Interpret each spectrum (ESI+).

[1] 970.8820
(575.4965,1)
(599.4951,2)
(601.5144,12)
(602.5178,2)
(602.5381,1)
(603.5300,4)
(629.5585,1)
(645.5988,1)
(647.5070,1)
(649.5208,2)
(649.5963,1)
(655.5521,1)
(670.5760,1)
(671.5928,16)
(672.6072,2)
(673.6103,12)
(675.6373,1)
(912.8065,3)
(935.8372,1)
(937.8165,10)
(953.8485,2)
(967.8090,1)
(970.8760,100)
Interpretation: The ion is C62H116NO6+. This scan alone may not settle the call. It comes off at 662 s.

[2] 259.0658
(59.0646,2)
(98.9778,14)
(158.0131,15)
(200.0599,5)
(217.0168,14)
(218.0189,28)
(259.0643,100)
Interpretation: Likely iron adduct ion: FeC13H17NO+. It comes off at 663 s.

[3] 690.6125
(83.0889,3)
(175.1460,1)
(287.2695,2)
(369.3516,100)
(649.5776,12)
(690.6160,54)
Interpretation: Tentatively the lipid CE 20:4 (C47H76O2, [M+NH4]+). It comes off at 663 s.
Peak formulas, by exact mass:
  690.6160: C47H80NO2+ precursor
  649.5776: C44H75NO2+•
  369.3516: C27H45+

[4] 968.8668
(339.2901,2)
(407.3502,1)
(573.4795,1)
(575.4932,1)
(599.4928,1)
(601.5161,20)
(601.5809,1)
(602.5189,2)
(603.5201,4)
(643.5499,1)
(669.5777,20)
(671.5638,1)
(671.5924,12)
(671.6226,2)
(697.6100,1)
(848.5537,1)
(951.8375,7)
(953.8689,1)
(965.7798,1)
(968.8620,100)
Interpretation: Best ion formula, uncertain: C60H115NNaO6+. This ion alone may not settle the call. It comes off at 664 s.
Peak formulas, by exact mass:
  968.8620: C60H115NNaO6+ precursor
  951.8375: C60H112NaO6+ (NH3 lost)
  697.6100: C44H82NaO4+
  671.5924: C42H80NaO4+
  669.5777: C42H78NaO4+
  601.5161: C37H70NaO4+
  339.2901: C21H39O3+

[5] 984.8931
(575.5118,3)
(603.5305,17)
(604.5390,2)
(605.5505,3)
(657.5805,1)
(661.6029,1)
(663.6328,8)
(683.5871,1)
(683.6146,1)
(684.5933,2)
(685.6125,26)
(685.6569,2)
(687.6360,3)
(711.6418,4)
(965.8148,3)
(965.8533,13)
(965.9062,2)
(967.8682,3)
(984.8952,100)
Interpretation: Best ion formula, uncertain: C63H118NO6+. Likely class: Glycerolipids. It comes off at 679 s.
Peak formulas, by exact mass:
  984.8952: C63H118NO6+ precursor
  967.8682: C63H115O6+ (NH3 lost)
  685.6125: C45H81O4+
  684.5933: C44H78NO4+
  605.5505: C39H73O4+

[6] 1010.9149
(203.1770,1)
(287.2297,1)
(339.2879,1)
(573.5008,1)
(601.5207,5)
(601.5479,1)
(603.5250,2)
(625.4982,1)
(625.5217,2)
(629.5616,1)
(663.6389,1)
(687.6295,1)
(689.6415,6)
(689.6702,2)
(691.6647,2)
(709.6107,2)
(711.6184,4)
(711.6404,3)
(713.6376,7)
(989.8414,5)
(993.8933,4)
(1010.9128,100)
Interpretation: Best ion formula, uncertain: C65H120NO6+. It comes off at 680 s.
Peak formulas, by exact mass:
  1010.9128: C65H120NO6+ precursor
  711.6184: C46H81NO4+•
  709.6107: C47H81O4+
  689.6415: C45H85O4+
  687.6295: C45H83O4+
  625.5217: C41H69O4+
  603.5250: C38H69NO4+•
  601.5207: C39H69O4+
  339.2879: C21H39O3+

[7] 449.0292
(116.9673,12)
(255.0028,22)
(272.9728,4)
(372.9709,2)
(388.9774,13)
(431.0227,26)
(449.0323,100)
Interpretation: Reads as inorganic or metal-containing ion. It comes off at 779 s.

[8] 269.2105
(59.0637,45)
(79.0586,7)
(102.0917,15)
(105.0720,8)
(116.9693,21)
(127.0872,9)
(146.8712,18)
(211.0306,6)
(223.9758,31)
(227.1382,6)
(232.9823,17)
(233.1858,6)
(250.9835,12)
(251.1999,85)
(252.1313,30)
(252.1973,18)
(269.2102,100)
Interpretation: Best ion formula, uncertain: C16H29O3+. This scan alone may not settle the call. It comes off at 790 s.

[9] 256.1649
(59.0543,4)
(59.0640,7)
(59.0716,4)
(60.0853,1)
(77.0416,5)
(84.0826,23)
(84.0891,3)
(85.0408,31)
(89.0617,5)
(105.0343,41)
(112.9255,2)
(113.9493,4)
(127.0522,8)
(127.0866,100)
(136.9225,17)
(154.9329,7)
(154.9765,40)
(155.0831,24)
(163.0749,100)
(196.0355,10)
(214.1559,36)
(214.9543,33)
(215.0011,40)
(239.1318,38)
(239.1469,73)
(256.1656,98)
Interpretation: Best ion formula, uncertain: C12H22N3O3+. This scan alone may not settle the call. It comes off at 798 s.

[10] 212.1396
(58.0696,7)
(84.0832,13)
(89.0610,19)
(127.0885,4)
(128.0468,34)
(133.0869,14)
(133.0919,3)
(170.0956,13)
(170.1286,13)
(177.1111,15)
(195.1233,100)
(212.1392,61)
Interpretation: Mass differences fit C2H2O to 170.1286. Fragments with one fitting formula: 170.1286 C8H16N3O+, 133.0869 C6H13O3+. It comes off at 801 s.

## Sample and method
Source given for the study: Homo sapiens/Rattus norvegicus
Study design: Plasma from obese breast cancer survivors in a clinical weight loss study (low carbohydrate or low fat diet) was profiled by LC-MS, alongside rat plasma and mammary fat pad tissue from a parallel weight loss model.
Method: QTOF positive mode
Title: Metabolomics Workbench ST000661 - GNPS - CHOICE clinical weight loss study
